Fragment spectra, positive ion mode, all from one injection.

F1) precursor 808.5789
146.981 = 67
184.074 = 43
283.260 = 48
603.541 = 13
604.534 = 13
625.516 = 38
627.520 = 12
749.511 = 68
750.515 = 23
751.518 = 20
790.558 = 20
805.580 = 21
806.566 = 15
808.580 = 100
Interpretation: The ion is C44H84NNaO8P+. Confidence 0.97. It comes off at 9.6 min.
Peak formulas, by exact mass: m/z 146.981 C2H5NaO4P+; m/z 184.074 C12H10NO+; m/z 749.511 C41H75NaO8P+ (C3H9N lost); m/z 808.580 precursor

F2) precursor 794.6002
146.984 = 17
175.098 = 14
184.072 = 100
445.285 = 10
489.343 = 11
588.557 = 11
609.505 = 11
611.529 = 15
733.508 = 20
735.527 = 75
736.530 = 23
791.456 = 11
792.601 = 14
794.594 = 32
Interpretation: A weak lead: PC O-38:5, C46H84NO7P, [M+H]+. This scan alone may not settle the call. Confidence 0.69. It comes off at 9.6 min.
Peak formulas, by exact mass: m/z 146.984 C4H4O4P+; m/z 175.098 C11H13NO+•; m/z 184.072 C5H15NO4P+; m/z 735.527 C43H76O7P+ (C3H9N lost); m/z 794.594 precursor

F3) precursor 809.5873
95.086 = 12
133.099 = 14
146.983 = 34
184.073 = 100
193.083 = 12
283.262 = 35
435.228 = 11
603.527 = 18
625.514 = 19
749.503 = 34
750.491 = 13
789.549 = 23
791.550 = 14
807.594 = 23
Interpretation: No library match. No formula scored well. Low-mass fragments fit 95.086 C7H11+. It comes off at 9.7 min.

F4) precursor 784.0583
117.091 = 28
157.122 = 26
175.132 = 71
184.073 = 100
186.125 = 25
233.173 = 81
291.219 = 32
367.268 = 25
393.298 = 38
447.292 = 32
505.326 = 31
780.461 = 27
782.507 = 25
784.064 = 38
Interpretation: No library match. No formula scored well. Low-mass fragments fit 157.122 C9H17O2+, 117.091 C6H13O2+. It comes off at 9.7 min.

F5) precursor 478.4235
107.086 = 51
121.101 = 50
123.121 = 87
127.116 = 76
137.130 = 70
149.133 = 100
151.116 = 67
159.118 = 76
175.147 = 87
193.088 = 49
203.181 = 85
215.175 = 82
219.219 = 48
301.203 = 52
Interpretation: The ion is C30H56NO3+. It comes off at 9.8 min.

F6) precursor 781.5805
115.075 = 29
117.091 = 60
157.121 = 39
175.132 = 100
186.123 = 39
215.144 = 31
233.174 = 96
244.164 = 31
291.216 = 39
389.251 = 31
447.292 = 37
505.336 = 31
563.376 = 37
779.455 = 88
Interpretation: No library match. No formula scored well. Low-mass fragments fit 117.091 C6H13O2+, 115.075 C6H11O2+. It comes off at 9.8 min.

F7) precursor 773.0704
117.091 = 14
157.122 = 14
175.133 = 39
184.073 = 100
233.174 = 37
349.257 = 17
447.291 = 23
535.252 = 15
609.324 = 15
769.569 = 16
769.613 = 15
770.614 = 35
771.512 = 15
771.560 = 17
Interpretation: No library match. No formula scored well. Low-mass fragments fit 157.122 C9H17O2+, 117.091 C6H13O2+. It comes off at 9.9 min.

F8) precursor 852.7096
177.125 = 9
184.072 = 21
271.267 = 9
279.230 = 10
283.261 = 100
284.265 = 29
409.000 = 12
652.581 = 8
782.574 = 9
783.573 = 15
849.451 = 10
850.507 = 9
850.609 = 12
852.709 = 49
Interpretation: Ion formula probably C54H94NO6+. It comes off at 9.9 min.
Peak formulas, by exact mass: m/z 184.072 C9H12O4+•; m/z 279.230 C18H31O2+; m/z 283.261 C18H35O2+; m/z 852.709 precursor

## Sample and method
Instrument: maXis
Study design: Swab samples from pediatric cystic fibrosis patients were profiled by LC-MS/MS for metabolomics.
Method: maXis LC-MS/MS
Run type: blank
Data set: Pediatric CF samples
